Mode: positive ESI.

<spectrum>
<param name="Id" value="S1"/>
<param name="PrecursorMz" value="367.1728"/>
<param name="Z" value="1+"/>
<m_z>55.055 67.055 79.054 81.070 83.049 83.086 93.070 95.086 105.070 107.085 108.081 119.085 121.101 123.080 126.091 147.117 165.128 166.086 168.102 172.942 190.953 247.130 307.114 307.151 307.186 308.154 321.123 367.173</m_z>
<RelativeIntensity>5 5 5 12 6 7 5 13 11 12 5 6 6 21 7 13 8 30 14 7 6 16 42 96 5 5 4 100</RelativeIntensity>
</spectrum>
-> Precursor loses C2H4O2 to 307.151. Peaks explained: 307.151 C15H24NaO5+, 307.114 C14H20NaO6+, 247.130 C13H20NaO3+, 123.080 C8H11O+. Likely formula C17H28O7 ([M+Na]+, ion C17H28NaO7+). Elutes at 269 s.

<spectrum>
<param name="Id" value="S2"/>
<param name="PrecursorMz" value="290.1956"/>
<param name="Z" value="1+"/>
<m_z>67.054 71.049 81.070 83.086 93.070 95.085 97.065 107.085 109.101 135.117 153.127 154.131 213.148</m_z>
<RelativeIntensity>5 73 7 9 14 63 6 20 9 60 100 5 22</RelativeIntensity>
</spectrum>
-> Fragment formulas: 213.148 C12H21O3+, 153.127 C10H17O+, 135.117 C10H15+, 107.085 C8H11+, 95.085 C7H11+, 71.049 C4H7O+. Likely formula C14H24O5 ([M+NH4]+, ion C14H28NO5+). Elutes at 269 s.

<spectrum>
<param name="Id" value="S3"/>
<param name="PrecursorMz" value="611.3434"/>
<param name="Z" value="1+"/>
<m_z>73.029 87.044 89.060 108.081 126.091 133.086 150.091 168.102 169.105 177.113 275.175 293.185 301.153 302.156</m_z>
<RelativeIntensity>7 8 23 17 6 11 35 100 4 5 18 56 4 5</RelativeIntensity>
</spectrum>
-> Peaks explained: 293.185 C16H25N2O3+, 168.102 C9H14NO2+, 150.091 C9H12NO+. Tentative composition C33H47N4O7+. Likely class: Tetrapyrroles and derivatives. Elutes at 271 s.

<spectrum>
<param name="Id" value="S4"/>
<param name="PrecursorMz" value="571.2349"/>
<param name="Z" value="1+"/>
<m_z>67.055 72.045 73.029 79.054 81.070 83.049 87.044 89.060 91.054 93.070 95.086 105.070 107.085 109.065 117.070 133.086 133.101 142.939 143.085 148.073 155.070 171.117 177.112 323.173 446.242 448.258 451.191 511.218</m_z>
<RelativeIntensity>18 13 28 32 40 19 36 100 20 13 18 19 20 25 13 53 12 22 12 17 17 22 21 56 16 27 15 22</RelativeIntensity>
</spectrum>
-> Fragments with one fitting formula: 171.117 C13H15+, 109.065 C7H9O+, 107.085 C8H11+, 89.060 C4H9O2+, 87.044 C4H7O2+, 81.070 C6H9+, 79.054 C6H7+, 73.029 C3H5O2+. Commonly read as 89.060 (polyethylene glycol unit), though other structures fit. Formula: undetermined. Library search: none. Elutes at 271 s.

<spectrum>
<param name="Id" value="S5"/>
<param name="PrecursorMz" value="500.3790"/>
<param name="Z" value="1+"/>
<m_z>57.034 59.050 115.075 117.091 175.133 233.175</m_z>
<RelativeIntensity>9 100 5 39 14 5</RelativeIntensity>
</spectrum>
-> Main product ions: 175.133 C9H19O3+, 117.091 C6H13O2+, 59.050 C3H7O+, 57.034 C3H5O+. Likely PPG (8), CC(O)COC(C)COC(C)COC(C)COC(C)COC(C)COC(C)COC(C)CO (C24H50O9, [M+NH4]+). Likely class: Organooxygen compounds. Elutes at 272 s.
Structure candidates for C24H50O9 [M+NH4]+, most likely first: PPG (8), CC(O)COC(C)COC(C)COC(C)COC(C)COC(C)COC(C)COC(C)CO (0.72); CC(O)COC(C)COC(C)COC(C)COCC(C)OCC(C)OCC(C)OCC(C)O (0.06); other (0.22)

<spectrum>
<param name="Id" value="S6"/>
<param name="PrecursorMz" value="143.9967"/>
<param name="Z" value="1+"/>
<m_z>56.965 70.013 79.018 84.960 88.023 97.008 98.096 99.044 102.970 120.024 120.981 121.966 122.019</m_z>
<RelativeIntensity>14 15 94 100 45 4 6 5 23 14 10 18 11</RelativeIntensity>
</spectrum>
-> Fragments with one fitting formula: 79.018 C5H3O+. Formula: undetermined. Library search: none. Elutes at 273 s.

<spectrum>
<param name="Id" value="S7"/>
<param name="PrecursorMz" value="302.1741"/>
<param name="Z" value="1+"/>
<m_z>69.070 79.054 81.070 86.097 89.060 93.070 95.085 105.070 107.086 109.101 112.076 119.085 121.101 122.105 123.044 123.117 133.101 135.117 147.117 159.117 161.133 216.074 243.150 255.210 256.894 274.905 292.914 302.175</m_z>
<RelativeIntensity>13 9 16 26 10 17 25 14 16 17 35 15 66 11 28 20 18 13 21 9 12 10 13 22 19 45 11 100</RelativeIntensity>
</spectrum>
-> Likely formula C18H23NO3 ([M+H]+, ion C18H24NO3+). A better scan would help confirm this. Elutes at 273 s.
Structure candidates for C18H23NO3 [M+H]+, most likely first: O=C(C=CC=CCCc1ccc(O)c(O)c1)N1CCCCC1 (in silico) (0.16); other (0.84)

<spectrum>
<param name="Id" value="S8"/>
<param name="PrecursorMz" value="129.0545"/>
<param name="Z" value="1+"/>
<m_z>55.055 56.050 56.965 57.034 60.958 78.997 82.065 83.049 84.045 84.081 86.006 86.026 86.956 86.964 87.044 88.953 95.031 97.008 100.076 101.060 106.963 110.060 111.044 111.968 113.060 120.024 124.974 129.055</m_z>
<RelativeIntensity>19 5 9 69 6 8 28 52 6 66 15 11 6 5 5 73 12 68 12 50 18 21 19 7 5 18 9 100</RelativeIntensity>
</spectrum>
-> Precursor loses H2O to 111.044, CO to 101.060, CH2O2 to 83.049, C2H2O3 to 55.055. Fragments with one fitting formula: 113.060 C6H9O2+, 111.044 C6H7O2+, 101.060 C5H9O2+, 84.045 C4H6NO+, 83.049 C5H7O+, 57.034 C3H5O+, 56.050 C3H6N+, 55.055 C4H7+. Formula: undetermined. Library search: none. Elutes at 273 s.

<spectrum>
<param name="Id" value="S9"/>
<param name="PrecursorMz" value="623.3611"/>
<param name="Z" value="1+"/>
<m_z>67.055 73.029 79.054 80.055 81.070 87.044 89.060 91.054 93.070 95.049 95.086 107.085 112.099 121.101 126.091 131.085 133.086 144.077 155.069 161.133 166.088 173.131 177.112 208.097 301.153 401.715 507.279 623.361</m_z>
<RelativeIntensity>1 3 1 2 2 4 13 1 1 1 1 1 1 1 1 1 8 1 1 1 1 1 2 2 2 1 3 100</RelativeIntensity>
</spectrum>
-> Likely formula C28H56O13 ([M+Na]+, ion C28H56NaO13+). This ion alone may not settle the call. Elutes at 274 s.

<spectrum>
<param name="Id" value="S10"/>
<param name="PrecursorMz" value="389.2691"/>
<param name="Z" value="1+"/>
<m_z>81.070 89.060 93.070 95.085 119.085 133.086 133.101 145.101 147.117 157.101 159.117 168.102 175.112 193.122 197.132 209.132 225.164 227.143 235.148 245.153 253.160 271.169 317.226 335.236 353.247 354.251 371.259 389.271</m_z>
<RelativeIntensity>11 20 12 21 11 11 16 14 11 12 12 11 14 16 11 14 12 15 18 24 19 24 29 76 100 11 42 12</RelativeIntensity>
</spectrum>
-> Precursor loses H2O to 371.259, 2 H2O to 353.247. Main product ions: 371.259 C24H35O3+, 353.247 C24H33O2+, 335.236 C24H31O+. Likely 7-Ketodeoxycholic acid, CC(CCC(=O)O)C1CCC2C3C(=O)CC4CC(O)CCC4(C)C3CC(O)C12C (C24H38O5, [M+H-H2O]+). Likely class: Steroids and steroid derivatives. Elutes at 274 s.
Structure candidates, most likely first: 7-Ketodeoxycholic acid, CC(CCC(=O)O)C1CCC2C3C(=O)CC4CC(O)CCC4(C)C3CC(O)C12C as [M+H-H2O]+ (0.75); 9(11),(5beta)-Cholenic acid-3alpha-ol-12-one, CC(CCC(=O)O)C1CCC2C3CCC4CC(O)CCC4(C)C3=CC(=O)C12C as [M+H]+ (0.04); other (0.21)

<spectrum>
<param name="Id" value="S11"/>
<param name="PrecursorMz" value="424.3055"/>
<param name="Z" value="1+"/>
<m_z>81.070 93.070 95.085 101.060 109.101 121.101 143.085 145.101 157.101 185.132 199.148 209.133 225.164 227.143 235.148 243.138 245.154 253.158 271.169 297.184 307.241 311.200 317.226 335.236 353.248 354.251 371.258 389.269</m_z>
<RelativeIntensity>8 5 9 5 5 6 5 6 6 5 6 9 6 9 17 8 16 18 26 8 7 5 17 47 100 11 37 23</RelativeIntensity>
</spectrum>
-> Precursor loses H2O + NH3 to 389.269. Peaks explained: 389.269 C24H37O4+, 371.258 C24H35O3+, 353.248 C24H33O2+, 335.236 C24H31O+, 227.143 C16H19O+, 95.085 C7H11+. [M+NH4]+ of C24H38O5; best candidate, uncertain: 7-Ketodeoxycholic acid, CC(CCC(=O)O)C1CCC2C3C(=O)CC4CC(O)CCC4(C)C3CC(O)C12C. Likely class: Steroids and steroid derivatives. Elutes at 275 s.
Structure candidates for C24H38O5 [M+NH4]+, most likely first: 7-Ketodeoxycholic acid, CC(CCC(=O)O)C1CCC2C3C(=O)CC4CC(O)CCC4(C)C3CC(O)C12C (0.66); other (0.34)

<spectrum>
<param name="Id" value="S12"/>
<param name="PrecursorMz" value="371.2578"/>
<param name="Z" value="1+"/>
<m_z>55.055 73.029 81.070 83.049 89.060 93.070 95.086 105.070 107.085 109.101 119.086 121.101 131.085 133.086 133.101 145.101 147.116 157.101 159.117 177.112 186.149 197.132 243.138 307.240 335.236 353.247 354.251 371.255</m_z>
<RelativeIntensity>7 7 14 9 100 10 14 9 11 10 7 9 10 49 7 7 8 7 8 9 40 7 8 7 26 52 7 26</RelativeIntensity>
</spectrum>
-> Precursor loses H2O to 353.247, 2 H2O to 335.236. Fragments: 353.247 C24H33O2+, 335.236 C24H31O+, 81.070 C6H9+. Likely formula C24H38O5 ([M+H-2H2O]+, ion C24H35O3+). Likely class: Steroids and steroid derivatives. Elutes at 275 s.

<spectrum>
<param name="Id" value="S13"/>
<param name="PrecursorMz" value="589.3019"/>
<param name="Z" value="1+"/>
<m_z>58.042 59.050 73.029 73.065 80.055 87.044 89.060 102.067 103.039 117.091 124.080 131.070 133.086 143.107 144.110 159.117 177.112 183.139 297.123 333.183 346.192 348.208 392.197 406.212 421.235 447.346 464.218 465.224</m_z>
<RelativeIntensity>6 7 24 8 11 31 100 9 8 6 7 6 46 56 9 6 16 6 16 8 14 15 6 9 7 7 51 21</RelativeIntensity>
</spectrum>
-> Tentative composition C33H41N4O6+. Likely class: Tetrapyrroles and derivatives. A better scan would help confirm this. Elutes at 275 s.

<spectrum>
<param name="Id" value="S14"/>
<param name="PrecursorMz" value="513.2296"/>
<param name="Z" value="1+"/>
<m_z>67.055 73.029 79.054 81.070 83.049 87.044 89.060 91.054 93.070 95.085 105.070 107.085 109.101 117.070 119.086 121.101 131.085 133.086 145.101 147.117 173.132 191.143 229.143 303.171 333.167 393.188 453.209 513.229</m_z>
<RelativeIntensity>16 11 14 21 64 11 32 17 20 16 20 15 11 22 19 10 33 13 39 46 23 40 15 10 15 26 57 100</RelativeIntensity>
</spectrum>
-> Precursor loses C2H4O2 to 453.209, C6H12O6 to 333.167. Tentative composition C23H38NaO11+. This ion alone may not settle the call. Elutes at 275 s.

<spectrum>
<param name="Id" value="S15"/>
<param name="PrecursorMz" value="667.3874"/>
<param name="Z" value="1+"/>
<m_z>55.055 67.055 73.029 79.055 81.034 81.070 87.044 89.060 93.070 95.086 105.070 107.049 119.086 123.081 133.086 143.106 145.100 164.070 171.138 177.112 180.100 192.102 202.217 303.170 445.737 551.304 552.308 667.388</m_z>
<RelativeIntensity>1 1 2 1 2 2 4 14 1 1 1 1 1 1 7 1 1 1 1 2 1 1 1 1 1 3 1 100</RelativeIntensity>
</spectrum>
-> [M+Na]+ of C30H60O14; best candidate, uncertain: CCCCCC(=O)OCCOCCOCCOCCOCCOCCOCCOCCOCCOCCOCCOCCO. This ion alone may not settle the call. Elutes at 276 s.

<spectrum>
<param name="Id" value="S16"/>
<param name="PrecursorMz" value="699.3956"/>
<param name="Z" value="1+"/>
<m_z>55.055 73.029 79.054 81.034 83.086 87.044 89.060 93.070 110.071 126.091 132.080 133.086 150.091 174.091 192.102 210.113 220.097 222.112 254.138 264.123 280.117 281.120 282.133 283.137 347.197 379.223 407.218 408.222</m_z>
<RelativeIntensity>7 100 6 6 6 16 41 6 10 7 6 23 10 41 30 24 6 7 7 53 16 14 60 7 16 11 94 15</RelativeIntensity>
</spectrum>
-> Fragments with one fitting formula: 150.091 C9H12NO+, 126.091 C7H12NO+, 110.071 C5H8N3+, 89.060 C4H9O2+, 87.044 C4H7O2+, 81.034 C5H5O+, 73.029 C3H5O2+, 55.055 C4H7+. Commonly read as 89.060 (polyethylene glycol unit), though other structures fit. Formula: undetermined. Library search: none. Elutes at 276 s.

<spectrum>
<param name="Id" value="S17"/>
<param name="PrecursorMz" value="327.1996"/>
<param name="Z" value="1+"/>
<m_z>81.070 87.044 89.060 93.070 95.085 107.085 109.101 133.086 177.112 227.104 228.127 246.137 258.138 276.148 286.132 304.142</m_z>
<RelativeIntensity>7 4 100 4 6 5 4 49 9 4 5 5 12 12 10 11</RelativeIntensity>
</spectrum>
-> Assigned ions: 177.112 C8H17O4+, 107.085 C8H11+, 95.085 C7H11+, 93.070 C7H9+, 89.060 C4H9O2+, 81.070 C6H9+. [M+H]+ of C14H30O8; best candidate, uncertain: heptaethylene glycol, OCCOCCOCCOCCOCCOCCOCCO. Elutes at 276 s.
Structure candidates for C14H30O8 [M+H]+, most likely first: heptaethylene glycol, OCCOCCOCCOCCOCCOCCOCCO (0.69); other (0.31)

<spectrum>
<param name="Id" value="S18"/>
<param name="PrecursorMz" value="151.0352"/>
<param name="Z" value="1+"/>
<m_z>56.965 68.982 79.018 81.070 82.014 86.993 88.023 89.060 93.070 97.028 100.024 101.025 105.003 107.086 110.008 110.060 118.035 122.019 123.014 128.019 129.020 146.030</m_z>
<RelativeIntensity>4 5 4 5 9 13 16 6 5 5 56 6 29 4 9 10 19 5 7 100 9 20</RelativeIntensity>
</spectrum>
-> Probably not a sample metabolite as such: magnesium adduct ion, MgC5H7N2O2+. A better scan would help confirm this. Elutes at 276 s.

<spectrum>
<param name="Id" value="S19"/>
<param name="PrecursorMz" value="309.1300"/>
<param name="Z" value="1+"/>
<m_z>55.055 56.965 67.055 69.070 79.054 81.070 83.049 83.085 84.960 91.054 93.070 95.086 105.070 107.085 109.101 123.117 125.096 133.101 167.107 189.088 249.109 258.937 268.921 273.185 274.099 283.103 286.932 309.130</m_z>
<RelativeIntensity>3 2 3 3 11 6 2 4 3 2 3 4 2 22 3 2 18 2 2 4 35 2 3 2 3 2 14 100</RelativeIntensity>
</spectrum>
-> Precursor loses C2H4O2 to 249.109. Peaks explained: 249.109 C12H18NaO4+, 107.085 C8H11+. Tentative composition C14H22NaO6+. Elutes at 277 s.

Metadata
Species: Homo sapiens
Instrument: Q Exactive
Study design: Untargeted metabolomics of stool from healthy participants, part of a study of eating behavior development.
Material: stool
Extract: ethanol-water (9:1)
Clinical group: healthy
Method: C18 RP-UHPLC, Q Exactive, positive mode
Project: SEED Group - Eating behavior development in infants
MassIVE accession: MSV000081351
